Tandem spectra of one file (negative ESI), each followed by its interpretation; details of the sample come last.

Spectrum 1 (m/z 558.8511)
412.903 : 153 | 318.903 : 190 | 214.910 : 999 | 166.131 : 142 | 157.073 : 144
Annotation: Reads as inorganic or metal-containing ion. (p = 0.65). RT 55 s. Energy setting: 30.

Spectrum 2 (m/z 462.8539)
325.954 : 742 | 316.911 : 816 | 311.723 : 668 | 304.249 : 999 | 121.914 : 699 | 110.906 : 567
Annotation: Reads as inorganic or metal-containing ion. (p = 0.65). RT 56 s. Energy setting: 30.

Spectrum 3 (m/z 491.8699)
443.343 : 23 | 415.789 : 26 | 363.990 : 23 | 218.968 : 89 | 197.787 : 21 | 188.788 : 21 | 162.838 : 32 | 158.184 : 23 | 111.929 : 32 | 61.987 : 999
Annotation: Reads as inorganic or metal-containing ion. (p = 0.65). RT 58 s. Energy setting: 30.

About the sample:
Source: Arabidopsis thaliana
MS platform: Thermo Q Exactive HF hybrid Orbitrap
Material: plant tissue
Method: HILIC amide, negative mode
Data set: Arabidopsis Nit1 knockout metabolomics
